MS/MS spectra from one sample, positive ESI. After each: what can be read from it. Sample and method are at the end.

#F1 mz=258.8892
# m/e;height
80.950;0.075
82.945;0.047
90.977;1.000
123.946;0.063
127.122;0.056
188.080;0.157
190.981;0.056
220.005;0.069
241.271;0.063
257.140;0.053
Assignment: Reads as salt cluster ion (CH5O4Cl2Na3K+). This scan alone may not settle the call. It comes off at 871 s.

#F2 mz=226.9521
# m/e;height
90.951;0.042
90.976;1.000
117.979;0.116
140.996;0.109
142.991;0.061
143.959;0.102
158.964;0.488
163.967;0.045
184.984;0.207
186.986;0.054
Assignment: Reads as inorganic or metal-containing ion. It comes off at 873 s.

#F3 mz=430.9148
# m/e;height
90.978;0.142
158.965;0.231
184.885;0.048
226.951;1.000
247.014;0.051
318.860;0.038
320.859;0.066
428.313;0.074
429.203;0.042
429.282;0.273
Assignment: Reads as inorganic or metal-containing ion. It comes off at 875 s.

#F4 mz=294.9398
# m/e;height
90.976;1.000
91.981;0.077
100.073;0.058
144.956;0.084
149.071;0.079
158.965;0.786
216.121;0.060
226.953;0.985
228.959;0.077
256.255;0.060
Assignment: Reads as inorganic or metal-containing ion. It comes off at 877 s.

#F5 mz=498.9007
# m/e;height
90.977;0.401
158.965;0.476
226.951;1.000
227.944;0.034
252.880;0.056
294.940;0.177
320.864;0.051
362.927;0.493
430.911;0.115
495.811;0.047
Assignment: Reads as inorganic or metal-containing ion. It comes off at 877 s.

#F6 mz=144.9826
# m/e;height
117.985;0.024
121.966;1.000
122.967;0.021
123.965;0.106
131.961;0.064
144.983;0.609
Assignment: Reads as inorganic or metal-containing ion. It comes off at 878 s.

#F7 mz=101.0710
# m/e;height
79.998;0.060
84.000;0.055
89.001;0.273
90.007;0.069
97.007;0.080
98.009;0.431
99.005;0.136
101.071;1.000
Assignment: Best ion formula, uncertain: C4H9N2O+. This scan alone may not settle the call. It comes off at 880 s.

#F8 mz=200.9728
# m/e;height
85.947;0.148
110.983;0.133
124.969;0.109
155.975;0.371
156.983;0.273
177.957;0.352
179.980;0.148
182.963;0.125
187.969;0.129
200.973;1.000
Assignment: Reads as inorganic or metal-containing ion. It comes off at 880 s.

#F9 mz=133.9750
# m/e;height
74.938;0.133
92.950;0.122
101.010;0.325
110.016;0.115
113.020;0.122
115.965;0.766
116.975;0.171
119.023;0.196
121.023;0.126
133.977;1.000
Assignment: Reads as inorganic or metal-containing ion. This scan alone may not settle the call. It comes off at 880 s.

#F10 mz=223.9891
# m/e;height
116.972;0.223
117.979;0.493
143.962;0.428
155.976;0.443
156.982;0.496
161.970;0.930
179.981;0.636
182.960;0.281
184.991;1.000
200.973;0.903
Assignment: Reads as inorganic or metal-containing ion. It comes off at 880 s.

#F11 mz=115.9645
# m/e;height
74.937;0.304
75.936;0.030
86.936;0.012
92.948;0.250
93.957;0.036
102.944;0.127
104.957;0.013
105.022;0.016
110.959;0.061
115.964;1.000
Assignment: Reads as inorganic or metal-containing ion. It comes off at 881 s.

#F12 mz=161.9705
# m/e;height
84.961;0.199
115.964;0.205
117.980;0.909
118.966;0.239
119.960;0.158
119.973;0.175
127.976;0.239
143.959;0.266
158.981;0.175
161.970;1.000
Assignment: Reads as inorganic or metal-containing ion. It comes off at 882 s.

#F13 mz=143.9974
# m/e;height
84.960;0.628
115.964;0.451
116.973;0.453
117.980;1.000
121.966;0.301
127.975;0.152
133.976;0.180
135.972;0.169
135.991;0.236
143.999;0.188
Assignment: Reads as inorganic or metal-containing ion. It comes off at 883 s.

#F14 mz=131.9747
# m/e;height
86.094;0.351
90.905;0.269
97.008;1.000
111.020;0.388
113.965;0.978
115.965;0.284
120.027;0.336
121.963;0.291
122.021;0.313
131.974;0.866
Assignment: Reads as inorganic or metal-containing ion. This scan alone may not settle the call. It comes off at 884 s.

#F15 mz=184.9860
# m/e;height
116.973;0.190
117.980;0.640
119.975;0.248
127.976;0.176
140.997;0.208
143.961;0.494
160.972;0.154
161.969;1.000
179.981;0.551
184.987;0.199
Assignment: Reads as inorganic or metal-containing ion. It comes off at 884 s.

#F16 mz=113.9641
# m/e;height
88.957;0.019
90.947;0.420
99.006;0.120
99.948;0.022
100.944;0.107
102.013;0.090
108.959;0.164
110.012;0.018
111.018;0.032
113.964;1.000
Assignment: Reads as inorganic or metal-containing ion. It comes off at 885 s.

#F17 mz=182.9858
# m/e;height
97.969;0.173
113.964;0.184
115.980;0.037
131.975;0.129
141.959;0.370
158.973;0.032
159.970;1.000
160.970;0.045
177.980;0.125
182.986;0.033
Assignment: Reads as inorganic or metal-containing ion. It comes off at 887 s.

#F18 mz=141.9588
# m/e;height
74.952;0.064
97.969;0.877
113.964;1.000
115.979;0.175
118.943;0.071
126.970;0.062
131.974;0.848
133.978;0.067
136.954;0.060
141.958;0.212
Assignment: Reads as inorganic or metal-containing ion. It comes off at 892 s.

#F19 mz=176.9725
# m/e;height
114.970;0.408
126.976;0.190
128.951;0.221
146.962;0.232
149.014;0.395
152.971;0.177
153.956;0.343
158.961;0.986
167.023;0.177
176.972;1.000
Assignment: Reads as inorganic or metal-containing ion. It comes off at 893 s.

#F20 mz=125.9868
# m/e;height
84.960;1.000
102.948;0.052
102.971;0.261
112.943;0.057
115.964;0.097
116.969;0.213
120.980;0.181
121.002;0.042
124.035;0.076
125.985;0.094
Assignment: Reads as inorganic or metal-containing ion. It comes off at 893 s.

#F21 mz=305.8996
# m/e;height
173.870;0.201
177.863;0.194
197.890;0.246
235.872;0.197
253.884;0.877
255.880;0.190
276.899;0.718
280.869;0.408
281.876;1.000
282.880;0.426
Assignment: Reads as inorganic or metal-containing ion. It comes off at 894 s.

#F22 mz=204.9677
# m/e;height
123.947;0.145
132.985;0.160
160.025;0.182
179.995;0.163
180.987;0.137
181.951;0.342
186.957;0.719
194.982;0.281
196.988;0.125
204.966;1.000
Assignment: Reads as inorganic or metal-containing ion. It comes off at 894 s.

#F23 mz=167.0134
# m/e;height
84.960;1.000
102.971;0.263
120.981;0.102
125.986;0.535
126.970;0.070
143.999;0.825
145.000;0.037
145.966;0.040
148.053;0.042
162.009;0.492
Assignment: Reads as inorganic or metal-containing ion. It comes off at 895 s.

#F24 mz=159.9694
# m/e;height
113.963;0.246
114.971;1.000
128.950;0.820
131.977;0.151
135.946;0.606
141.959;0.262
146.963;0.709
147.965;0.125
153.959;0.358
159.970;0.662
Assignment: Reads as inorganic or metal-containing ion. It comes off at 895 s.

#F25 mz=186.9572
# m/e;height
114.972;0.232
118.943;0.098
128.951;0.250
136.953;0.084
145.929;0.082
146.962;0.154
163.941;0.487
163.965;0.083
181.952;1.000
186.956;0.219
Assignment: Reads as inorganic or metal-containing ion. It comes off at 896 s.

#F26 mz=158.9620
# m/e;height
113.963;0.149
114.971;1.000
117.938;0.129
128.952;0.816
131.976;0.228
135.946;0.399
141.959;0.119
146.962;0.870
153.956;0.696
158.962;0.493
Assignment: Reads as inorganic or metal-containing ion. It comes off at 896 s.

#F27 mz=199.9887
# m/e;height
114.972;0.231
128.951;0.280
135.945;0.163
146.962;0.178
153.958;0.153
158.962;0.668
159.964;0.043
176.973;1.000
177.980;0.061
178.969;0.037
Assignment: Reads as inorganic or metal-containing ion. It comes off at 896 s.

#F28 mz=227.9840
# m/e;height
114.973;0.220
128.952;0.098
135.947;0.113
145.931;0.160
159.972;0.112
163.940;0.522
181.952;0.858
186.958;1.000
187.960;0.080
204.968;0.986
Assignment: Reads as inorganic or metal-containing ion. It comes off at 897 s.

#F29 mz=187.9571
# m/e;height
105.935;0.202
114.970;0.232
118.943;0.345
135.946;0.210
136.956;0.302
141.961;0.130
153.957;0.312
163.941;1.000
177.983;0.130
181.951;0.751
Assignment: Reads as inorganic or metal-containing ion. It comes off at 900 s.

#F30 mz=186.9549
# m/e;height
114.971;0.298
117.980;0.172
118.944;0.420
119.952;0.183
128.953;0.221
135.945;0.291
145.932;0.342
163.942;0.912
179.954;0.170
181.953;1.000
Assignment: Reads as inorganic or metal-containing ion. It comes off at 901 s.

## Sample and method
Sample origin: Mus musculus
Instrument: maXis
Material: small intestine
Title: CalTech murine model autism study
Repository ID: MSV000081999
